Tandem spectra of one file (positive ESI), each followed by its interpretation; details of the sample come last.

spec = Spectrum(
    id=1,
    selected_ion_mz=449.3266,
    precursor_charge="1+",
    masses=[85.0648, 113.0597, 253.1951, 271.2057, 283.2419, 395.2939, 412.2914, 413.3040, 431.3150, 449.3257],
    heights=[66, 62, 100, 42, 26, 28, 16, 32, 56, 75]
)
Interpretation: Best ion formula, uncertain: C27H45O5+. Elutes at 361 s.
Assigned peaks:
- 85.0648 C5H9O+
- 113.0597 C6H9O2+
- 271.2057 C19H27O+ loss of C8H18O4
- 283.2419 C21H31+ loss of C6H14O5
- 395.2939 C27H39O2+ loss of 3 H2O
- 413.3040 C27H41O3+ loss of 2 H2O
- 431.3150 C27H43O4+ loss of H2O
- 449.3257 precursor

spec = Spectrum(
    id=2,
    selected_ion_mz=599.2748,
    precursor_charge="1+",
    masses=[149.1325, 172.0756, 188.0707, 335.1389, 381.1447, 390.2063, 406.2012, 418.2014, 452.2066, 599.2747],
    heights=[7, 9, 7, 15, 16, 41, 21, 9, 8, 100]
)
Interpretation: Fragments with one fitting formula: 149.1325 C11H17+. Ranked ion formulas (unconfirmed): C27H43N4O9S+ (100% of fragment height); C35H39N2O7+ (96% of fragment height). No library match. Elutes at 375 s.

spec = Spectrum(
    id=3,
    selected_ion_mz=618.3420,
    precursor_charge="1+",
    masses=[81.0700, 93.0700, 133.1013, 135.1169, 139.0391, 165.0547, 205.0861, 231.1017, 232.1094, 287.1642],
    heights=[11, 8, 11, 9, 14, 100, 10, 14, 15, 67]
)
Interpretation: Fragments with one fitting formula: 139.0391 C7H7O3+, 135.1169 C10H15+, 93.0700 C7H9+, 81.0700 C6H9+. Ranked ion formulas (unconfirmed): C30H53NO10P+ (96% of fragment height). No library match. Elutes at 494 s.

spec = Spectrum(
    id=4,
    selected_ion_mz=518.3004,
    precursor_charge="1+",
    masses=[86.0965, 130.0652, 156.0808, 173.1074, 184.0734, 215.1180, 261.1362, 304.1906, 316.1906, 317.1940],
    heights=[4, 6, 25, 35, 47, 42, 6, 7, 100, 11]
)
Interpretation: Fragments with one fitting formula: 173.1074 C11H13N2+, 156.0808 C11H10N+, 130.0652 C9H8N+. Formula: undetermined. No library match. Elutes at 349 s.

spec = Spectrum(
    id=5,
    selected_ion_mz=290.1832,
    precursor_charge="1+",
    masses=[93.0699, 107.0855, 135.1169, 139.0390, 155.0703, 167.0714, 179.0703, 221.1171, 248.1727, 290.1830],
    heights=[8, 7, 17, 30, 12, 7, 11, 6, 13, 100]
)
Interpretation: Mass differences fit C2H2O to 248.1727. Fragments with one fitting formula: 135.1169 C10H15+, 107.0855 C8H11+, 93.0699 C7H9+. Formula: undetermined. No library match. Elutes at 389 s.

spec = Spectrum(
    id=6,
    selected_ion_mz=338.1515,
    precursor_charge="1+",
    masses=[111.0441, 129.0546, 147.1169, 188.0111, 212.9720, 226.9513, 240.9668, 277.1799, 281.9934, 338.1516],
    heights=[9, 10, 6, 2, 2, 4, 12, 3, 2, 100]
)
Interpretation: Fragments with one fitting formula: 129.0546 C6H9O3+, 111.0441 C6H7O2+. Formula: undetermined. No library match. Elutes at 315 s.

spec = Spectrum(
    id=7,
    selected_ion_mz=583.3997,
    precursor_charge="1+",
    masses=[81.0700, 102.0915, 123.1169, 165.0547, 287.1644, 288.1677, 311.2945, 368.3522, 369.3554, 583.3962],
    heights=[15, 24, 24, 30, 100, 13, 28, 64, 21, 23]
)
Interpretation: Best ion formula, uncertain: C36H55O6+. Elutes at 516 s.
Assigned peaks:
- 81.0700 C6H9+
- 123.1169 C9H15+
- 165.0547 C9H9O3+
- 287.1644 C18H23O3+
- 311.2945 C20H39O2+
- 583.3962 precursor

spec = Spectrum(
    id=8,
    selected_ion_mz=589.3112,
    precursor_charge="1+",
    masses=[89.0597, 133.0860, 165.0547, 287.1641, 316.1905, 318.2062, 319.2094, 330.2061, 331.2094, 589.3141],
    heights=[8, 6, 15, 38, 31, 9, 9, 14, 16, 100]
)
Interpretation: Fragments with one fitting formula: 89.0597 C4H9O2+. Formula: undetermined. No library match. Elutes at 429 s.

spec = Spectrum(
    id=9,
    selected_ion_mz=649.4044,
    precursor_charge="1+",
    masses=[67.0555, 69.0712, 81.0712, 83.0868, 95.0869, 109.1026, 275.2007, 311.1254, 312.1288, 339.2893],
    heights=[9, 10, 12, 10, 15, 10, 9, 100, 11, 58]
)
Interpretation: Formula: undetermined. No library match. Elutes at 571 s.

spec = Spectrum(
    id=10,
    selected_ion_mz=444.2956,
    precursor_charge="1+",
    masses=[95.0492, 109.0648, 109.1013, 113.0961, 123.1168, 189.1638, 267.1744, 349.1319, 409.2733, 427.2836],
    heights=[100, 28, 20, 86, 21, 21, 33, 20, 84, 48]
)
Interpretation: Fragments with one fitting formula: 123.1168 C9H15+, 113.0961 C7H13O+, 109.1013 C8H13+, 109.0648 C7H9O+, 95.0492 C6H7O+. Formula: undetermined. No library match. Elutes at 342 s.

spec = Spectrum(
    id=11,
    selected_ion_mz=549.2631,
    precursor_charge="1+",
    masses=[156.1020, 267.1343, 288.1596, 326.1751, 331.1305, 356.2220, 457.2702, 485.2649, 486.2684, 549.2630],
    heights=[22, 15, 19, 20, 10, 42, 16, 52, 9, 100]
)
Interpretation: Ranked ion formulas (unconfirmed): C28H41N2O7S+ (92% of fragment height). Top candidate: [M+H]+ of C28H40N2O7S. If C28H41N2O7S+: main product ions: 485.2649 C27H37N2O6+, 457.2702 C26H37N2O5+, 356.2220 C22H30NO3+, 326.1751 C20H24NO3+, 288.1596 C17H22NO3+, 267.1343 C13H19N2O4+, 156.1020 C8H14NO2+. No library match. Elutes at 340 s.

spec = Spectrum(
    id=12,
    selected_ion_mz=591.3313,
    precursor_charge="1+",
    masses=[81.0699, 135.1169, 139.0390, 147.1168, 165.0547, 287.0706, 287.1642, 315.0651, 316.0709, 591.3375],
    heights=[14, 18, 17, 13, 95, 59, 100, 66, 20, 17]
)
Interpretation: Fragments with one fitting formula: 139.0390 C7H7O3+, 135.1169 C10H15+, 81.0699 C6H9+. Formula: undetermined. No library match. Elutes at 361 s.

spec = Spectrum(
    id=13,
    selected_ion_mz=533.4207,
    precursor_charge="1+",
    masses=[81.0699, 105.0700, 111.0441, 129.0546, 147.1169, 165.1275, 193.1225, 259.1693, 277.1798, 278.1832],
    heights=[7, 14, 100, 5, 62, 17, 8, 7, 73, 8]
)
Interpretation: Best ion formula, uncertain: C33H57O5+. Elutes at 573 s.
Assigned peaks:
- 81.0699 C6H9+
- 105.0700 C8H9+
- 111.0441 C6H7O2+
- 129.0546 C6H9O3+
- 165.1275 C11H17O+
- 193.1225 C12H17O2+
- 259.1693 C17H23O2+
- 277.1798 C17H25O3+

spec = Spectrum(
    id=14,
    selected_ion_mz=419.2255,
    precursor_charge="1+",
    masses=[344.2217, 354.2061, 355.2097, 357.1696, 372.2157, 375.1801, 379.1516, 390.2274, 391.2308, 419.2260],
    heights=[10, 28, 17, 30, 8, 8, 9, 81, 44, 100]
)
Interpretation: Mass differences fit CO to 391.2308, CH2O2 + H2O to 355.2097. Formula: undetermined. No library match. Elutes at 328 s.

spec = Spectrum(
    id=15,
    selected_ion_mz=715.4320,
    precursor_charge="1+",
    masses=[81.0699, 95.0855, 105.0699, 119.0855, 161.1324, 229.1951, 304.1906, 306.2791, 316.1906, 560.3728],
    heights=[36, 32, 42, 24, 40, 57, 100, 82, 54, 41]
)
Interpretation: Fragments with one fitting formula: 161.1324 C12H17+, 119.0855 C9H11+, 105.0699 C8H9+, 95.0855 C7H11+, 81.0699 C6H9+. Ranked ion formulas (unconfirmed): C43H59N2O7+ (97% of fragment height). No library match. Elutes at 472 s.

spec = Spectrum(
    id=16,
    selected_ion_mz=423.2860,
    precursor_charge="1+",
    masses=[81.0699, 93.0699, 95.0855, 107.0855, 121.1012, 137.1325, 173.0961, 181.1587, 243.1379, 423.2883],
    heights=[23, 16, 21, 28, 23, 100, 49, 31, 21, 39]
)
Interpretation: Fragments with one fitting formula: 137.1325 C10H17+, 107.0855 C8H11+, 95.0855 C7H11+, 93.0699 C7H9+, 81.0699 C6H9+. Ranked ion formulas (unconfirmed): C23H39N2O5+ (91% of fragment height). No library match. Elutes at 325 s.

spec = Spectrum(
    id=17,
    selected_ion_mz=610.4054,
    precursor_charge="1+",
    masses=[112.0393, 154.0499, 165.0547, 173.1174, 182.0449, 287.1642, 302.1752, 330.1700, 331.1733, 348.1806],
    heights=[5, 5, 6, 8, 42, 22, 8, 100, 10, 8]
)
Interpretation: Fragments with one fitting formula: 173.1174 C9H17O3+, 154.0499 C7H8NO3+. Formula: undetermined. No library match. Elutes at 556 s.

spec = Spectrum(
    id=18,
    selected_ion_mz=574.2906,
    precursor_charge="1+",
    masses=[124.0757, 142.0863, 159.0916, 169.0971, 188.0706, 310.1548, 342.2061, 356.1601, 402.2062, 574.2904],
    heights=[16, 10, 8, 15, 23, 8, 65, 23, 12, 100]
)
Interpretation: Fragments with one fitting formula: 169.0971 C8H13N2O2+, 159.0916 C10H11N2+, 142.0863 C7H12NO2+, 124.0757 C7H10NO+. Ranked ion formulas (unconfirmed): C33H40N3O6+ (93% of fragment height). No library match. Elutes at 388 s.

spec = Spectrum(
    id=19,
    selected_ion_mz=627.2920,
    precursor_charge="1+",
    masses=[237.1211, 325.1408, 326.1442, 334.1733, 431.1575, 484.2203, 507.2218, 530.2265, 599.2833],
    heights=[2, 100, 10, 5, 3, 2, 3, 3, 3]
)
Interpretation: Likely formula C18H22O4 ([2M+Na]+, ion C36H44NaO8+). This ion alone may not settle the call. Elutes at 344 s.
Assigned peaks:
- 325.1408 C18H22NaO4+

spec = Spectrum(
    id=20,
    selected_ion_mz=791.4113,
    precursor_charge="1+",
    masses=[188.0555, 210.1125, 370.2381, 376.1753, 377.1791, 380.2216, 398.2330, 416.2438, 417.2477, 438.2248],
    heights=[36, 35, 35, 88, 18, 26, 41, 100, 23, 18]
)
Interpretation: Formula: undetermined. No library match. Elutes at 307 s.

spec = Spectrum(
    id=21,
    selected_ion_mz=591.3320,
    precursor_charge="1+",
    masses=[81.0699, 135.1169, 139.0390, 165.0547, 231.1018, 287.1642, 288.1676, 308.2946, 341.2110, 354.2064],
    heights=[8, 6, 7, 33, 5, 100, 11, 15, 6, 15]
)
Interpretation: Fragments with one fitting formula: 139.0390 C7H7O3+, 135.1169 C10H15+, 81.0699 C6H9+. Formula: undetermined. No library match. Elutes at 489 s.

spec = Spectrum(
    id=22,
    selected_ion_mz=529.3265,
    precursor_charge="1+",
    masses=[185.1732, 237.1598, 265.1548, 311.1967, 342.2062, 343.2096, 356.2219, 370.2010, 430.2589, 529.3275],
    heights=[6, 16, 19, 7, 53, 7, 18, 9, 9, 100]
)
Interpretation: Ranked ion formulas (unconfirmed): C30H45N2O6+ (85% of fragment height). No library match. Elutes at 445 s.

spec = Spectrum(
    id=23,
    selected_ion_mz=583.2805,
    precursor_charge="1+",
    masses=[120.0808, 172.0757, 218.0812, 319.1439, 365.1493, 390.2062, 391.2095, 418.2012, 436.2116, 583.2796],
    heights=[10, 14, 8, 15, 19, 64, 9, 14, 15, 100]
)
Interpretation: Likely formula C35H38N2O6 ([M+H]+, ion C35H39N2O6+). Class: Carboxylic acids and derivatives. Elutes at 407 s.
Assigned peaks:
- 120.0808 C8H10N+
- 172.0757 C11H10NO+
- 218.0812 C12H12NO3+
- 319.1439 C20H19N2O2+
- 365.1493 C21H21N2O4+
- 390.2062 C25H28NO3+ loss of C10H11NO3
- 418.2012 C26H28NO4+ loss of C9H11NO2
- 436.2116 C26H30NO5+ loss of C9H9NO
- 583.2796 precursor

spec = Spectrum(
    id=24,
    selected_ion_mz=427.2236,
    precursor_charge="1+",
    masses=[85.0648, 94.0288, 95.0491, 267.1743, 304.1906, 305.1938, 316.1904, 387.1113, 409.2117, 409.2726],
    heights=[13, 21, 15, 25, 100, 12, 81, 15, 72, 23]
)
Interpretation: Fragments with one fitting formula: 95.0491 C6H7O+, 94.0288 C5H4NO+, 85.0648 C5H9O+. Ranked ion formulas (unconfirmed): C24H31N2O5+ (71% of fragment height). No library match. Elutes at 331 s.

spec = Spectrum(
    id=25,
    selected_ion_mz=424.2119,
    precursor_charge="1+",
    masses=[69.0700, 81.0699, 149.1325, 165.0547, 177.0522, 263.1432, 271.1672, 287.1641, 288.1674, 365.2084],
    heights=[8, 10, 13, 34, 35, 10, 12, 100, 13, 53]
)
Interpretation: Best ion formula, uncertain: C25H30NO5+. Elutes at 397 s.
Assigned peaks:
- 69.0700 C5H9+
- 81.0699 C6H9+
- 149.1325 C11H17+
- 165.0547 C9H9O3+
- 263.1432 C19H19O+ loss of C6H11NO4
- 287.1641 C18H23O3+ loss of C7H7NO2

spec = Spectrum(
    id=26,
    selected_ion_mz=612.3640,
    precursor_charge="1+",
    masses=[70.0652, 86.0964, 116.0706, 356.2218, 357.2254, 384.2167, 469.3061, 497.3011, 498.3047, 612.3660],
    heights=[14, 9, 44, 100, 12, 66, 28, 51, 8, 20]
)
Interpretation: Fragments with one fitting formula: 116.0706 C5H10NO2+, 86.0964 C5H12N+, 70.0652 C4H8N+. Ranked ion formulas (unconfirmed): C34H50N3O7+ (90% of fragment height). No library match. Elutes at 406 s.

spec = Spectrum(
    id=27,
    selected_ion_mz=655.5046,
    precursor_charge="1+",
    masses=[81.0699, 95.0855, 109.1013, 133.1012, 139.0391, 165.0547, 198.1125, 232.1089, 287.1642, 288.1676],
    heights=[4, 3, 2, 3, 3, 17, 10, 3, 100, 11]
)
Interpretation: Ranked ion formulas (unconfirmed): C40H67N2O5+ (100% of fragment height). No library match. Elutes at 554 s.

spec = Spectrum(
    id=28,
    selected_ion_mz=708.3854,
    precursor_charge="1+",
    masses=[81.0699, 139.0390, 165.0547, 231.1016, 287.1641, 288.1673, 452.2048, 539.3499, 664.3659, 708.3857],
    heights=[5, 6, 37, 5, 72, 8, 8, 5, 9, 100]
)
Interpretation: Fragments with one fitting formula: 139.0390 C7H7O3+, 81.0699 C6H9+. Ranked ion formulas (unconfirmed): C39H54N3O9+ (88% of fragment height). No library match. Elutes at 561 s.

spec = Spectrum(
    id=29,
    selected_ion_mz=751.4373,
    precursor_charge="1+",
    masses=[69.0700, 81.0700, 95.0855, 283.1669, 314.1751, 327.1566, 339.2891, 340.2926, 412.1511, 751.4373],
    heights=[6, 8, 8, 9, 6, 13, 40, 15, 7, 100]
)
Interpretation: Fragments with one fitting formula: 95.0855 C7H11+, 81.0700 C6H9+, 69.0700 C5H9+. Formula: undetermined. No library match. Elutes at 535 s.

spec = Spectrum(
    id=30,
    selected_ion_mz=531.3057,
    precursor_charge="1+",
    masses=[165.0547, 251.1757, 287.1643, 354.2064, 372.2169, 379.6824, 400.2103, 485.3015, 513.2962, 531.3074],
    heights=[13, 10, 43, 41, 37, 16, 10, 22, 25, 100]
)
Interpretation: Best ion formula, uncertain: C29H43N2O7+. Elutes at 318 s.
Assigned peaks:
- 165.0547 C9H9O3+
- 251.1757 C14H23N2O2+
- 287.1643 C18H23O3+
- 354.2064 C22H28NO3+ loss of C7H15NO4
- 372.2169 C22H30NO4+ loss of C7H13NO3
- 485.3015 C28H41N2O5+ loss of CH2O2
- 513.2962 C29H41N2O6+ loss of H2O
- 531.3074 precursor

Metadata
Sample origin: Alternaria
Acquired on: Q Exactive
Preparation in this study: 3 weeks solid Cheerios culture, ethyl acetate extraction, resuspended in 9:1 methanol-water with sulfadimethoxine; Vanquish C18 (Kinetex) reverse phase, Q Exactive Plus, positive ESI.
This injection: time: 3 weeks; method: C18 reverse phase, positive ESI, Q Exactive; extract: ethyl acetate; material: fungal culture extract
Study: Chemical and Genetic Fungal Diversity
